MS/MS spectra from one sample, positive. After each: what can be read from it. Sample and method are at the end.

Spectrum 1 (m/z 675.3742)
89.061	41	C4H9O2+
133.085	84	C6H13O3+
146.059	8
155.068	42
173.075	9
177.113	23	C8H17O4+
188.070	100
199.095	19
205.097	46
227.079	46
265.159	22
267.009	11
283.040	11
331.171	19
375.198	20
433.146	21
455.272	22
471.094	15
Assignment: Tentatively heptaethylene glycol, OCCOCCOCCOCCOCCOCCOCCO (C14H30O8, [2M+Na]+). Another ion of the same compound would help confirm this. RT 2.0 min.

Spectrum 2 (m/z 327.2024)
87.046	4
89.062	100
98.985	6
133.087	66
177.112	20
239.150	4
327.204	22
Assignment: Ion formula probably C14H31O8+. Another ion of the same compound would help confirm this. RT 2.1 min.

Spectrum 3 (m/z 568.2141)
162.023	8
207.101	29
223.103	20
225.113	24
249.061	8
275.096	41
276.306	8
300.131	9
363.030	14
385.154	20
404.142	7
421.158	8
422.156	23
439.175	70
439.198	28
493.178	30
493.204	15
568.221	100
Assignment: Losses from the precursor: C5H7NO3 to 439.175, C6H10O4 to 422.156. RT 1.9 min.

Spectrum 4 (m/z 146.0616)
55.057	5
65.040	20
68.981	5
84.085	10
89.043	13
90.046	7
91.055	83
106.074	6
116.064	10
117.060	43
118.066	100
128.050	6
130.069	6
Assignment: By mass alone: 128.050 C9H6N+, 118.066 C8H8N+, 91.055 C7H7+, 65.040 C5H5+. RT 2.0 min.

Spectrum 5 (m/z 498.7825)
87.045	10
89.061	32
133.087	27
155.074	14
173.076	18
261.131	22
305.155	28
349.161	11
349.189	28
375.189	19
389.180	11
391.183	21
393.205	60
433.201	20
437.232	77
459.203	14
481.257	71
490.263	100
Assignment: By mass alone: 89.061 C4H9O2+, 87.045 C4H7O2+. RT 2.1 min.

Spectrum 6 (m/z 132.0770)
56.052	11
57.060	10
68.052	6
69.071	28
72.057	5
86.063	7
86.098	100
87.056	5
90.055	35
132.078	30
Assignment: The ion is C4H10N3O2+. Much of the strong signal is not assigned to this ion. RT 0.9 min.

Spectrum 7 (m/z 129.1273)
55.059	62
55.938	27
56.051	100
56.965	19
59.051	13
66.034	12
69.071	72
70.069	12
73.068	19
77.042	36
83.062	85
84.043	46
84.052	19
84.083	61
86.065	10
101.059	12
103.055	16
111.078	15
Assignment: Ion C8H17O+, likely [M+H]+ of C8H16O; structure open. Much of the strong signal is not assigned to this ion. RT 1.5 min.

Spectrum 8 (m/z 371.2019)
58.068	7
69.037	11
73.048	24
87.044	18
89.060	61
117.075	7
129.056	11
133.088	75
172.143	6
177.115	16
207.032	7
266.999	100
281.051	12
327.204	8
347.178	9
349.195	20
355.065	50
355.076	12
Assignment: By mass alone: 89.060 C4H9O2+, 87.044 C4H7O2+. RT 2.1 min.

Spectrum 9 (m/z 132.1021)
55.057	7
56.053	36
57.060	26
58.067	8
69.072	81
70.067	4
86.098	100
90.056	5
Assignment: Losses from the precursor: CH2O2 to 86.098. By mass alone: 90.056 C3H8NO2+, 86.098 C5H12N+. RT 0.7 min.

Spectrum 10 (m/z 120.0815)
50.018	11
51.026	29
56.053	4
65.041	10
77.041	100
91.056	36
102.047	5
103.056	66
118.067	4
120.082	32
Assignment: The ion is C8H10N+. May be an in-source fragment. Much of the strong signal is not assigned to this ion. RT 0.7 min.

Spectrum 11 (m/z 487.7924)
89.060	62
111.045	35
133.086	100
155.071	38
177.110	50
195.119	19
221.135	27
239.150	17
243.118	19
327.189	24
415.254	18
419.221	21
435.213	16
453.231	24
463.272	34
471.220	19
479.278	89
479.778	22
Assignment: By mass alone: 89.060 C4H9O2+. RT 2.1 min.

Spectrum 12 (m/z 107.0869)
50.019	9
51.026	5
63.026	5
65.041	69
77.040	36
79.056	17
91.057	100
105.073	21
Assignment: Losses from the precursor: C2H4 to 79.056, C3H6 to 65.041. By mass alone: 77.040 C6H5+. RT 1.1 min.

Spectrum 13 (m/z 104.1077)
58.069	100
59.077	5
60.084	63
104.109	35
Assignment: Ion formula probably C5H14NO+. Another ion of the same compound would help confirm this. Much of the strong signal is not assigned to this ion. RT 0.8 min.

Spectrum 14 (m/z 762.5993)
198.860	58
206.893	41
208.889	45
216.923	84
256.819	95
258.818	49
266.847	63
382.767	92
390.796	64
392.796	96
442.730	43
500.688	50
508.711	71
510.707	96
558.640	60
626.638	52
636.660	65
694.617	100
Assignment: Ion formula probably C42H85NO8P+. Much of the strong signal is not assigned to this ion. RT 0.6 min.

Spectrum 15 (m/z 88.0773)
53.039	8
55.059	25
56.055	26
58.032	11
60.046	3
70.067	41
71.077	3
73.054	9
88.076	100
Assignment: Losses from the precursor: H2O to 70.067. By mass alone: 70.067 C4H8N+. RT 1.1 min.

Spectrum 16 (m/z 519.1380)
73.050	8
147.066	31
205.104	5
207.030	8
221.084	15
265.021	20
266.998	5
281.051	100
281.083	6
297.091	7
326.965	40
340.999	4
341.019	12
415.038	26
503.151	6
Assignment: Likely siloxane background ion. RT 2.0 min.

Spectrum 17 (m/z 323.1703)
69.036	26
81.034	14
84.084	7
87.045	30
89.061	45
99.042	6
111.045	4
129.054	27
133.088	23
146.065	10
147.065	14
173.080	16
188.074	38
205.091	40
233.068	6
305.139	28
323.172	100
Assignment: By mass alone: 89.061 C4H9O2+, 87.045 C4H7O2+. RT 2.0 min.

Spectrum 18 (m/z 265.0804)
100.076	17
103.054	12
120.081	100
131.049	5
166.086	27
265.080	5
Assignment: Formula candidates: C12H13N2O5+, score 0.46. By mass alone: 120.081 C8H10N+, 103.054 C8H7+. RT 1.7 min.

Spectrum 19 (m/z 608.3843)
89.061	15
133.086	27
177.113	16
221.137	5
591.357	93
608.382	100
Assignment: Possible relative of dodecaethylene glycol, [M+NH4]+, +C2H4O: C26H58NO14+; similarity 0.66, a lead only. Formula candidates: C32H54N3O8+, score 0.11. Losses from the precursor: NH3 to 591.357. By mass alone: 89.061 C4H9O2+. RT 2.1 min.

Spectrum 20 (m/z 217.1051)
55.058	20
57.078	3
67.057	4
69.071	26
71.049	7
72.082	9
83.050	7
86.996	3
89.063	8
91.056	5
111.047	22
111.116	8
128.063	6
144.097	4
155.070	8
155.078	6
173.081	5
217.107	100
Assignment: Losses from the precursor: C6H10O4 to 71.049. By mass alone: 111.116 C8H15+, 91.056 C7H7+, 72.082 C4H10N+. RT 1.4 min.

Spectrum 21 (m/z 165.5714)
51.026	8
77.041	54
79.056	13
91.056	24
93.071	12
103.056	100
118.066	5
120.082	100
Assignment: No annotation. RT 1.8 min.

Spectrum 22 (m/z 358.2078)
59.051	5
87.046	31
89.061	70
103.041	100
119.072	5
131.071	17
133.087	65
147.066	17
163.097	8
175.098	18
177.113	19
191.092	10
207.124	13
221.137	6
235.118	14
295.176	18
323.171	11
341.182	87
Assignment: Probably not a sample metabolite as such: magnesium adduct ion, MgC16H33N3O2Cl+. RT 2.1 min.

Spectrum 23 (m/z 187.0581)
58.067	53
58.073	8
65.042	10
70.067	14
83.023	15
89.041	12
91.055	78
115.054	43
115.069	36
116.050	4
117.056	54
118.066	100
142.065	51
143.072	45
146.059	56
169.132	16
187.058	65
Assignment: By mass alone: 115.054 C9H7+. RT 0.7 min.

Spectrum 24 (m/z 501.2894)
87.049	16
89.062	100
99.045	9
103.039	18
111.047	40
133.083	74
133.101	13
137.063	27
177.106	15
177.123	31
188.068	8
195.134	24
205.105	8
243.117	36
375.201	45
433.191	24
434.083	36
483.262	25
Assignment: Ion formula probably C22H45O12+. RT 2.1 min.

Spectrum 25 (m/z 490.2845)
87.047	10
89.061	21	C4H9O2+
111.044	7	C6H7O2+
129.055	10	C6H9O3+
133.085	26	C6H13O3+
155.064	10
177.115	10
217.098	10
221.137	13
239.149	9	C10H23O6+
261.132	8	C12H21O6+
287.149	7
349.183	12
412.253	10	C18H38NO9+ loss of C2H6O3
437.232	19
455.253	22	C20H39O11+ loss of H2O + NH3
473.264	100	C20H41O12+ loss of NH3
490.282	13
Assignment: Ion formula probably C20H44NO12+. Another ion of the same compound would help confirm this. RT 2.1 min.

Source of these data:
Organism or sample type: Homo sapiens
Acquired on: Q-Tof Premier
Study design: Serum metabolomics of human samples analysed by LC-MS on a Q-Tof Premier.
Method: Q-Tof Premier
Material: serum
Data set: serum metabolomics
Keywords: serum, metabolomics
